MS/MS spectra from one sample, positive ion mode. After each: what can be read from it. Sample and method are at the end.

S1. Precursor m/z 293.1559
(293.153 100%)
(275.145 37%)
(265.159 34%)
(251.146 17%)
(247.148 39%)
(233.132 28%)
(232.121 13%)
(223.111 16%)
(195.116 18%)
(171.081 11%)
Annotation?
Precursor loses H2O to 275.145, CO to 265.159, C2H2O to 251.146. Candidate ion formulas, none certain: C20H21O2+ (65% of fragment height). Retention time: 2.9 min.

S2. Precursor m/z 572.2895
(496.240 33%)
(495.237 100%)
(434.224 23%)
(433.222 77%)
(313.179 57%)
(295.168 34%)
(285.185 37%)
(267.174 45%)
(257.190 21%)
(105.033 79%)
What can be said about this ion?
Tentative composition C29H43NNaO9+. This ion alone may not settle the call. Retention time: 3.4 min.

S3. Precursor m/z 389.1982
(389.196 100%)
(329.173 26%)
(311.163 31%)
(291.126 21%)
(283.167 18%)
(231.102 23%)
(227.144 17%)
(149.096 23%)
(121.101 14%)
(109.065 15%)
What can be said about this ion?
Precursor loses C6H10O5 to 227.144. Ion C22H29O6+, likely [M+H]+ of C22H28O6; structure open. Retention time: 2.9 min.

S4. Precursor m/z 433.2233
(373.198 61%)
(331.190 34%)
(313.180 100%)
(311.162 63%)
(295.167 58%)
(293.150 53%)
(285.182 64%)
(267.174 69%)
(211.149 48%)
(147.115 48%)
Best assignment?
Precursor loses C2H4O2 to 373.198. Tentative composition C24H33O7+. Retention time: 3.1 min.

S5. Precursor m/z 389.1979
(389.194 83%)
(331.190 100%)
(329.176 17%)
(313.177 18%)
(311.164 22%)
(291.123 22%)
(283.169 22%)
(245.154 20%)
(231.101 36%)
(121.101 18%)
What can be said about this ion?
Precursor loses C2H4O2 to 329.176. Ion C22H29O6+, likely [M+H]+ of C22H28O6; structure open. This scan alone may not settle the call. Retention time: 2.6 min.

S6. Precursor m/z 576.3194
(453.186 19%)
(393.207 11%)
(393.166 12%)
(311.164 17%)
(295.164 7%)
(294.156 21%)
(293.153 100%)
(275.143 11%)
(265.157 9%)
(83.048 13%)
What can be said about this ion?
Ion C31H46NO9+, likely [M+NH4]+ of C31H42O9; structure open. Class: Prenol lipids. This scan alone may not settle the call. Retention time: 3.1 min.
Structure candidates for C31H42O9 [M+NH4]+, most likely first: CC=C(C)C(=O)OCC1(C)C2C3C=C(COC(C)=O)CC4(O)C(=O)C(C)=CC4C3(O)C(C)CC21OC(=O)C(C)C: 31% | CC=C(C)C(=O)OC12CC(C)C3(O)C(C=C(COC(C)=O)CC4(O)C(=O)C(C)=CC43)C1C2(C)COC(=O)C(C)C: 10% | something else: 59%

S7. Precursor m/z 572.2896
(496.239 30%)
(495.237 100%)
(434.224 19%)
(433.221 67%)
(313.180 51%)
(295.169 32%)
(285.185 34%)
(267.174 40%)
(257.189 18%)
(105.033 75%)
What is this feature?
Tentative composition C29H43NNaO9+. This ion alone may not settle the call. Retention time: 3.3 min.

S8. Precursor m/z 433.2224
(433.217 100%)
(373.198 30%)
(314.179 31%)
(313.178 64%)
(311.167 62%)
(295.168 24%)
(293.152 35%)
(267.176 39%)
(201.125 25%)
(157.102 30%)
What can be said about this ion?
Precursor loses C2H4O2 to 373.198. Tentative composition C24H33O7+. Retention time: 3.2 min.

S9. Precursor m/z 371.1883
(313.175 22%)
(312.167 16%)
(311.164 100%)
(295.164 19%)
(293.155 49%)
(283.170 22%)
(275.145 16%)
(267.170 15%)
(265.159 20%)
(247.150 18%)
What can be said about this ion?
Precursor loses C2H4O2 to 311.164. Ion formula C22H27O5+; adduct and structure open. This scan alone may not settle the call. Retention time: 3.2 min.

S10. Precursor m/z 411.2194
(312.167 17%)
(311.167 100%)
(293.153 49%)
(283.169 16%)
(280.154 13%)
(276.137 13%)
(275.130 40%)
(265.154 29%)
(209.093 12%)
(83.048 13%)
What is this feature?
Ion formula C25H31O5+; adduct and structure open. Retention time: 3.1 min.

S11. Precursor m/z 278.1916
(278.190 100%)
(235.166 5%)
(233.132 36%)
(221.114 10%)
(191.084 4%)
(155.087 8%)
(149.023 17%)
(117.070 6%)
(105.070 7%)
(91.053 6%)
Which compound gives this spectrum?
Precursor loses C2H7N to 233.132. Ion formula C20H24N+; adduct and structure open. This scan alone may not settle the call. Retention time: 3.4 min.

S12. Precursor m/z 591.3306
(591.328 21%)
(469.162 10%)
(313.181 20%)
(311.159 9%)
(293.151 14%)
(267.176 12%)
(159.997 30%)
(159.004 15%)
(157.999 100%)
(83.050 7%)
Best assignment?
Tentative composition C31H47N2O9+. This ion alone may not settle the call. Retention time: 3.3 min.

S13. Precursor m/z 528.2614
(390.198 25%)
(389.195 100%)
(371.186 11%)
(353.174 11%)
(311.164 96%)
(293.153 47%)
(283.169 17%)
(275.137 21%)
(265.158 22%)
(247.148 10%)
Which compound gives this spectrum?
Ion formula C29H38NO8+; adduct and structure open. This scan alone may not settle the call. Retention time: 3.0 min.

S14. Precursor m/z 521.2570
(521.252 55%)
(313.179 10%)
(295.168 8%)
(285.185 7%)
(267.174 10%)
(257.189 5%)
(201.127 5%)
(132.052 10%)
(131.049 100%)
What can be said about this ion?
Tentative composition C31H37O7+. This scan alone may not settle the call. Retention time: 2.6 min.

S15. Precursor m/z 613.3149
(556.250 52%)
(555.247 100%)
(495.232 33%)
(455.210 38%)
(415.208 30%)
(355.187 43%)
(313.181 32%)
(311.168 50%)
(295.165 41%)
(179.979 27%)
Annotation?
Tentative composition C33H45N2O9+. This ion alone may not settle the call. Retention time: 3.4 min.

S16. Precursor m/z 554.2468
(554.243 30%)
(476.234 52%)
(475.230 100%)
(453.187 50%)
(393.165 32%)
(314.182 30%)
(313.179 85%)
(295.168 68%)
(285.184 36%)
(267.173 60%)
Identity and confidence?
Candidate ion formulas, none certain: C23H40NO14+ (100% of fragment height). Retention time: 2.7 min.

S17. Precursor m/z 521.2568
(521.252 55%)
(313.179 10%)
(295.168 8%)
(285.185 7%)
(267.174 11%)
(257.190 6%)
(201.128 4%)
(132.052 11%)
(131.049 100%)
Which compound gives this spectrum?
Tentative composition C31H37O7+. This scan alone may not settle the call. Retention time: 2.6 min.

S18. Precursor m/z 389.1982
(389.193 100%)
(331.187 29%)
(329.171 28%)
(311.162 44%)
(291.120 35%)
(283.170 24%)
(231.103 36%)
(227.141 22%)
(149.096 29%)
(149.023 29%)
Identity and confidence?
Ion C22H29O6+, likely [M+H]+ of C22H28O6; structure open. Retention time: 2.9 min.

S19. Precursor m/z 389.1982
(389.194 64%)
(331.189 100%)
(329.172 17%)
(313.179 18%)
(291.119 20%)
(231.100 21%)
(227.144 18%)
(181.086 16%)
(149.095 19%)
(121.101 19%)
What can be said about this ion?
Precursor loses C6H10O5 to 227.144. Ion C22H29O6+, likely [M+H]+ of C22H28O6; structure open. This scan alone may not settle the call. Retention time: 2.6 min.

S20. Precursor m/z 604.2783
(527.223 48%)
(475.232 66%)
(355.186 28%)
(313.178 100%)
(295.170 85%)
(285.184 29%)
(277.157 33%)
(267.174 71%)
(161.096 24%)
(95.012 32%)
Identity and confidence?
Precursor loses C5H7NO3 to 475.232. Candidate ion formulas, none certain: C28H46NO11S+ (100% of fragment height). Retention time: 3.3 min.

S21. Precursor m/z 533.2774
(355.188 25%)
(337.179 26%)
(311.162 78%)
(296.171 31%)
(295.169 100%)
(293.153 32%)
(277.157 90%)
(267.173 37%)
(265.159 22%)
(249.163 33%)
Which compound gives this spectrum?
Tentative composition C29H41O9+. This ion alone may not settle the call. Retention time: 3.3 min.

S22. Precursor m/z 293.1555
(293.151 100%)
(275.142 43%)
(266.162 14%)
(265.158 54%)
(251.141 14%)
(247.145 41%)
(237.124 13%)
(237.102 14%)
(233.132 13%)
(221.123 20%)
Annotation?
Precursor loses H2O to 275.142, CO to 265.158, C2H4O2 to 233.132. Candidate ion formulas, none certain: C20H21O2+ (55% of fragment height). Retention time: 2.6 min.

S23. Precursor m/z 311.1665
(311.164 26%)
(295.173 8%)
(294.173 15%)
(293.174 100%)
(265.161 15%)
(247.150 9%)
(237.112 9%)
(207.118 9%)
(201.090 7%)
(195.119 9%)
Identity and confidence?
Precursor loses CH2O2 to 265.161. Tentative composition C20H23O3+. This scan alone may not settle the call. Much of the strong signal is not assigned to this ion. Retention time: 3.4 min.

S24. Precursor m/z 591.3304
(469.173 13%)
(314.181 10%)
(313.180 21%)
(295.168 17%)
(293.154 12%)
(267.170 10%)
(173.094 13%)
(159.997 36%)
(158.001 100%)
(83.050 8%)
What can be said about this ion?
Tentative composition C31H47N2O9+. This ion alone may not settle the call. Retention time: 3.2 min.

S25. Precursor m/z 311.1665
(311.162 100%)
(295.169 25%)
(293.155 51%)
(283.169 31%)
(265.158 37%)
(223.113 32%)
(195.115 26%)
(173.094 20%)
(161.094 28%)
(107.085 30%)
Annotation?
Precursor loses H2O to 293.155, CO to 283.169. Tentative composition C20H23O3+. Retention time: 3.2 min.

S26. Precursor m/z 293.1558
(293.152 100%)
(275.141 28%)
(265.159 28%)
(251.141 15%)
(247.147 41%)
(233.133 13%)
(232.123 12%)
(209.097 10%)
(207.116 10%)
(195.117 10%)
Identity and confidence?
Precursor loses CO to 265.159, C2H4O2 to 233.133. Tentative composition C20H21O2+. Retention time: 2.9 min.

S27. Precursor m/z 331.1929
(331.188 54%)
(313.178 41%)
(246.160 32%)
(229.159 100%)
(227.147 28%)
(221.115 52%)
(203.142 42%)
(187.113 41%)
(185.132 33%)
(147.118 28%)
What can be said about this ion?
Tentative composition C20H27O4+. Retention time: 2.7 min.

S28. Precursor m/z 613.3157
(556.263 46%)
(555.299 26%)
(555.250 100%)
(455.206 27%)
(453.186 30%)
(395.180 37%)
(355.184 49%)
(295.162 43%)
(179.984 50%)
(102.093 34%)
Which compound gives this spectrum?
Tentative composition C33H45N2O9+. This ion alone may not settle the call. Retention time: 3.3 min.

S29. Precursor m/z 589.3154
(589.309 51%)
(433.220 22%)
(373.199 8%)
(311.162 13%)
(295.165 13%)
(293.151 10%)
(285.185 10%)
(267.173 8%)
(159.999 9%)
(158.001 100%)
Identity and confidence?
Candidate ion formulas, none certain: C36H45O7+ (93% of fragment height). Retention time: 3.1 min.

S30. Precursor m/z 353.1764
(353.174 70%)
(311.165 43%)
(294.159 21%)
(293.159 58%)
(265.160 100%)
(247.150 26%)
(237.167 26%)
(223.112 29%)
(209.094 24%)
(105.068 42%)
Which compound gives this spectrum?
Precursor loses C2H2O to 311.165. Retention time: 2.7 min.

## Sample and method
Organism or sample type: Euphorbia abdelkuri
Mass spectrometer: Maxis II q-TOF
Preparation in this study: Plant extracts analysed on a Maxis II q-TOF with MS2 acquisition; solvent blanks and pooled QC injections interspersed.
Project: Various plant parts
